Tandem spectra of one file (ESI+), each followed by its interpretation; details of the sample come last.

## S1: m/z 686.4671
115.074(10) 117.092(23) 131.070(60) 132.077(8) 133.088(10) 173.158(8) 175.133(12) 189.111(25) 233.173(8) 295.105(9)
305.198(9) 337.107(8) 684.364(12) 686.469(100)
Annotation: No formula scored well. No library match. Elutes at 341 s.

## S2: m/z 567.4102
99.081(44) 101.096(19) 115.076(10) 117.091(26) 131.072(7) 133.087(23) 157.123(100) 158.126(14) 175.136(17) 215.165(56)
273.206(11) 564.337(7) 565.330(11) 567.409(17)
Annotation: Fragments with one fitting formula: 157.123 C9H17O2+, 99.081 C6H11O+. No formula scored well. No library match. Elutes at 351 s.

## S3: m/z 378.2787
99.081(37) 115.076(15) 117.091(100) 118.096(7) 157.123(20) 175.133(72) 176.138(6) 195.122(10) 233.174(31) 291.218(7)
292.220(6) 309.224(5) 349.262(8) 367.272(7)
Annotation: Fragments with one fitting formula: 157.123 C9H17O2+, 115.076 C6H11O2+, 99.081 C6H11O+. No formula scored well. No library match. Elutes at 420 s.

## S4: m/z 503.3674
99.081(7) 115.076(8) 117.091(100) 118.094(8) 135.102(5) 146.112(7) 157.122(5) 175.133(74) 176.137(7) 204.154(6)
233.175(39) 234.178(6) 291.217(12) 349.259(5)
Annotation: Tentative formulas, best first: C26H51N2O7+ (score 0.14, explains 77%). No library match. Elutes at 422 s.

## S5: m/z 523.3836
99.081(43) [C6H11O+] 101.095(5) [C6H13O+] 115.076(15) [C6H11O2+] 117.091(100) [C6H13O2+] 118.095(9) 135.101(5) [C6H15O3+] 157.123(58) [C9H17O2+] 158.123(6) 175.133(67) 176.138(6)
215.163(4) [C12H23O3+] 233.175(33) [C12H25O4+] 291.217(12) [C15H31O5+] 349.257(9) [C18H37O6+ (loss of C9H18O3)]
Annotation: Ion C27H55O9+, likely [M+H]+ of C27H54O9; structure open. Confidence 0.87. Elutes at 486 s.

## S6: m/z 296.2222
91.055(6) [C7H7+] 107.049(13) [C7H7O+ (loss of C10H23NO2)] 107.087(8) [C8H11+ (loss of C9H19NO3)] 109.063(6) 125.057(6) 149.058(16) [C9H9O2+ (loss of C8H21NO)] 167.069(100) [C9H11O3+ (loss of C8H19N)] 168.083(6) 185.080(8) 221.116(9)
223.128(16) 277.174(10) 279.233(10) 296.219(29) [C17H30NO3+ precursor]
Annotation: Tentative composition C17H30NO3+. Confidence 0.87. Elutes at 346 s.

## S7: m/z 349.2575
81.069(7) [C6H9+] 99.082(20) 101.098(6) 115.075(8) [C6H11O2+] 115.097(5) 117.091(100) [C6H13O2+] 118.093(6) 157.122(21) [C9H17O2+ (loss of C9H20O4)] 175.134(44) 233.176(20)
291.216(18) [C15H31O5+ (loss of C3H6O)] 309.232(5) 347.180(6) 349.258(6) [C18H37O6+ precursor]
Annotation: Ion C18H37O6+, likely [M+H]+ of C18H36O6; structure open. Confidence 0.71. Elutes at 404 s.
Possible structures for C18H36O6 [M+H]+ (probability): CC1COC(C)COC(C)COC(C)COC(C)COC(C)CO1 0.23 | 1,5,9,13,17,21-hexaoxacyclotetracosane, C1COCCCOCCCOCCCOCCCOCCCOC1 0.08 | other 0.69

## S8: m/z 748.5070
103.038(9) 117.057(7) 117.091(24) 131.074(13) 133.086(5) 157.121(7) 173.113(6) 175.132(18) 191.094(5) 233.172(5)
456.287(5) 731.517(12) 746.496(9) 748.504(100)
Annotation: Fragments with one fitting formula: 133.086 C6H13O3+, 103.038 C4H7O3+. Possible markers: 133.086 (polyethylene glycol unit). No formula scored well. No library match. Elutes at 304 s.

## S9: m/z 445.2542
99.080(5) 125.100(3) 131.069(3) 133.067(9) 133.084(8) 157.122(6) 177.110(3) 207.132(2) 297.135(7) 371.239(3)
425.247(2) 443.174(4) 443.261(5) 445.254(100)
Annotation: Neutral losses: HF to 425.247. No formula scored well. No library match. Elutes at 309 s.

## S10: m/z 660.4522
99.084(3) 103.039(7) [C4H7O3+] 117.055(10) [C5H9O3+] 117.090(25) [C6H13O2+] 131.071(12) [C6H11O3+] 133.086(4) [C6H13O3+] 157.121(9) 175.133(11) 233.175(5) [C12H25O4+] 247.155(4) [C12H23O5+]
643.420(12) 644.422(5) 658.435(4) 660.452(100) [C31H66NO13+ precursor]
Annotation: Tentative composition C31H66NO13+. Confidence 0.58. Elutes at 300 s.

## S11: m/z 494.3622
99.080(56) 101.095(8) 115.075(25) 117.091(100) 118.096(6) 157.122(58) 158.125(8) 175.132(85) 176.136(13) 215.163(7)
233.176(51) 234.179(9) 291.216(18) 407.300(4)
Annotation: Tentative formulas, best first: C25H53NO6P+ (score 0.22, explains 83%). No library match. Elutes at 474 s.

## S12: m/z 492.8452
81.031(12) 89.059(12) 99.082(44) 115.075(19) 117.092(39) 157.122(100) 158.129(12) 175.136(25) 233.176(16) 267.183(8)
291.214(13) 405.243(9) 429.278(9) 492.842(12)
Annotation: Fragments with one fitting formula: 117.092 C6H13O2+, 89.059 C4H9O2+. No formula scored well. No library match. Elutes at 428 s.

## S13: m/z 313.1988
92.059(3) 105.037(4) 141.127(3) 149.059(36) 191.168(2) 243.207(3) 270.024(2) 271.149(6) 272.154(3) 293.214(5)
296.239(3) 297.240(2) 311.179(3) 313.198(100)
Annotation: No formula scored well. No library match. Elutes at 360 s.

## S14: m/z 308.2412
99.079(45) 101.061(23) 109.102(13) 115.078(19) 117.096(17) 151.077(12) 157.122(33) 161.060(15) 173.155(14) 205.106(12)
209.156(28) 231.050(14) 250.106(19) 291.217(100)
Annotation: Tentative formulas, best first: C15H34NO5+ (score 0.56, explains 34%). Top candidate: [M+NH4]+ of C15H30O5. Under C15H34NO5+: main product ions: 291.217 C15H31O5+, 157.122 C9H17O2+, 109.102 C8H13+, 99.079 C6H11O+. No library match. Elutes at 305 s.

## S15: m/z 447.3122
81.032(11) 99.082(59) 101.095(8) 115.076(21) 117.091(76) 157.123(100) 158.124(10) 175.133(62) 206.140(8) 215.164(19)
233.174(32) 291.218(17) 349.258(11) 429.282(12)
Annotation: Fragments with one fitting formula: 115.076 C6H11O2+, 99.082 C6H11O+. No formula scored well. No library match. Elutes at 452 s.

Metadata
MS platform: maXis
Run type: blank
Dataset: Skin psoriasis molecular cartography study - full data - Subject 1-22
